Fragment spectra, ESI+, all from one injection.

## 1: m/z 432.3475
120.0810 (100, C8H10N+), 166.0869 (62, C9H12NO2+), 169.0263 (40), 113.0001 (20), 57.0702 (4, C4H9+), 355.7975 (4)
ID: [M+H]+ of C27H45NO3; a weak lead is N-Stearoyl phenylalanine, CCCCCCCCCCCCCCCCCC(=O)NC(Cc1ccccc1)C(=O)O or something close to it. Estimated probability 0.59. RT 521 s.
Chance of each structure for C27H45NO3 [M+H]+: N-Stearoyl phenylalanine, CCCCCCCCCCCCCCCCCC(=O)NC(Cc1ccccc1)C(=O)O (0.59) | not listed (0.41)

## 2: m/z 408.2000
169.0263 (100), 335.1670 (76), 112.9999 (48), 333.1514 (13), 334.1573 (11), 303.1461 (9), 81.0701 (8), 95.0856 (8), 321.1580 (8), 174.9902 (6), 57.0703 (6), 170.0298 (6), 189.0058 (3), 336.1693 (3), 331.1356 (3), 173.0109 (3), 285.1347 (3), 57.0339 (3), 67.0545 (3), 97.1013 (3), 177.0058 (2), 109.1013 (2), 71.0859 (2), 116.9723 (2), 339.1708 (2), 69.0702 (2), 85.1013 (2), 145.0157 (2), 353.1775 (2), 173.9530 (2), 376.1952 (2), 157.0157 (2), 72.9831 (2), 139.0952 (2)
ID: Small ions: 95.0856 C7H11+, 81.0701 C6H9+, 57.0703 C4H9+. RT 450 s.

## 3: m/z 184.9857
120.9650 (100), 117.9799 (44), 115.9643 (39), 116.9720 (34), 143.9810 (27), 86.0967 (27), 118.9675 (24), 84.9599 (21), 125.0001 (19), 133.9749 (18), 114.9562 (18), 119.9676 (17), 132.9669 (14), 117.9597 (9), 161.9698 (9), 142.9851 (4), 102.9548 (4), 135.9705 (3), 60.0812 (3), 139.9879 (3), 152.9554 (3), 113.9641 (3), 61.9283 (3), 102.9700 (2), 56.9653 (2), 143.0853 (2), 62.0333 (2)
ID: Likely inorganic or metal-containing ion. Estimated probability 0.80. RT 393 s.

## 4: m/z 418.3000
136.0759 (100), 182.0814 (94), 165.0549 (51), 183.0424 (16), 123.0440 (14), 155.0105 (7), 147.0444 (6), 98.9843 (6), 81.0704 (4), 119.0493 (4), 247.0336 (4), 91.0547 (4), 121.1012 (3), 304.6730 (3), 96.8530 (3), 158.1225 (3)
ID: Ranked ion formulas (unconfirmed): C22H44NO4S+ (score 0.11, explains 72%). Small ions: 136.0759 C8H10NO+, 123.0440 C7H7O2+. Possible markers: 136.0759 (tyrosine immonium). RT 412 s.

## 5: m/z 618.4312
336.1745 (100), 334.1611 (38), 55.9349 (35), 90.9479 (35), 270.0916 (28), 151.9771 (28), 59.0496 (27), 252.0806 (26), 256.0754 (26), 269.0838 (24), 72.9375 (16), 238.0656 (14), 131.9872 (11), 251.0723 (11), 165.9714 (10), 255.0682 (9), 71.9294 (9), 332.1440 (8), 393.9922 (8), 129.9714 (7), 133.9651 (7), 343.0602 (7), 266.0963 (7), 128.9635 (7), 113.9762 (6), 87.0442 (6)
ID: Small ions: 87.0442 C4H7O2+, 59.0496 C3H7O+. RT 497 s.

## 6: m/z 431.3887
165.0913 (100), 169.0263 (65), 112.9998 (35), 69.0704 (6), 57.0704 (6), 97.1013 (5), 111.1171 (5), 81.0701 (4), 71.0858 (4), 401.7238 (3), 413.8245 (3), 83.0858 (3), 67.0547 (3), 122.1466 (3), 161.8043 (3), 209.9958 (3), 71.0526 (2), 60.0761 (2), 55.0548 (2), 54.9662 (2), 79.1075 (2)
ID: [M+H]+ of C29H50O2; a weak lead is alpha-Tocopherol, Cc1c(C)c2c(c(C)c1O)CCC(C)(CCCC(C)CCCC(C)CCCC(C)C)O2 or something close to it. Some main peaks are unassigned, so the spectrum may be mixed. RT 450 s.

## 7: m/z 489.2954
489.2963 (100, precursor), 148.9977 (48, C2H7NaO4P+), 341.3060 (22, C21H41O3+), 351.8619 (6), 317.3435 (5), 202.8328 (5), 379.3641 (5), 67.0540 (5, C5H7+), 457.2497 (5), 244.9347 (4), 75.9241 (4), 117.0591 (4)
ID: C23H47NaO7P+; most likely C23H47O7P as [M+Na]+. No structure assigned. This scan alone may not settle the call. Estimated probability 0.86. RT 561 s.
Chance of each structure for C23H47O7P [M+Na]+: CCCCCCCCCCCCCCCCCC(=O)OCC(O)COP(=O)(O)OCC (in silico) (0.12) | not listed (0.88)

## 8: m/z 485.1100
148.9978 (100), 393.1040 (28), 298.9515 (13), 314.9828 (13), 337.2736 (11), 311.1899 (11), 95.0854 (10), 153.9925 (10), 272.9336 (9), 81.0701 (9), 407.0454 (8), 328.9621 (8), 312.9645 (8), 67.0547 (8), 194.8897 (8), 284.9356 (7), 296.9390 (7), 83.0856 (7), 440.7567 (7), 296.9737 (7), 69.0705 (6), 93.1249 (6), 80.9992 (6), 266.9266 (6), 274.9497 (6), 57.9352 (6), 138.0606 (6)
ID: Small ions: 95.0854 C7H11+, 83.0856 C6H11+, 81.0701 C6H9+, 69.0705 C5H9+, 67.0547 C5H7+. RT 423 s.

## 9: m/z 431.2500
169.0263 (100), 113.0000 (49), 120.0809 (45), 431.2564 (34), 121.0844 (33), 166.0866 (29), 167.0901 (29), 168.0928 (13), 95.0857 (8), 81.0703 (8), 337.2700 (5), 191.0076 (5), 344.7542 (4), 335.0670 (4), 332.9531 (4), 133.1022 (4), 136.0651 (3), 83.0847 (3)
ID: Small ions: 120.0809 C8H10N+, 95.0857 C7H11+, 81.0703 C6H9+. Possible markers: 120.0809 (phenylalanine immonium). RT 469 s.

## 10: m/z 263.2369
263.2371 (100, precursor), 245.2266 (65, C18H29+ (loss of H2O)), 81.0701 (61, C6H9+), 95.0856 (47, C7H11+), 67.0547 (39, C5H7+), 109.1015 (36, C8H13+), 133.1014 (30, C10H13+), 123.1169 (26, C9H15+), 121.1014 (24, C9H13+), 161.1329 (18, C12H17+), 147.1170 (18, C11H15+), 57.0704 (17, C4H9+), 149.1329 (16, C11H17+), 119.0858 (16, C9H11+), 163.1485 (15, C12H19+), 107.0862 (9, C8H11+), 175.1487 (9, C13H19+ (loss of C5H12O)), 135.1163 (8, C10H15+), 203.1811 (7), 105.0700 (6, C8H9+), 97.0650 (6, C6H9O+), 69.0701 (5, C5H9+), 137.1333 (5, C10H17+), 83.0861 (5, C6H11+), 189.1644 (5, C14H21+ (loss of C4H10O)), 58.0657 (5), 219.2101 (5, C16H27+ (loss of C2H4O)), 91.0541 (5, C7H7+), 191.1430 (5, C13H19O+ (loss of C5H12)), 71.0858 (4, C5H11+), 97.1014 (4, C7H13+), 165.1636 (4, C12H21+ (loss of C6H10O)), 81.8788 (4), 93.0702 (4, C7H9+), 85.1013 (4, C6H13+), 167.9563 (4)
ID: Composition C18H31O+; not identified further. Estimated probability 1.00. RT 541 s.

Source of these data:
Sample origin: Mus musculus
Instrument: Q Exactive
Extract: methanol-water (1:1)
Method: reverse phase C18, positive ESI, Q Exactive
Data set: ABX 3D Mouse Plates 1-16
Tags: 3DMouse
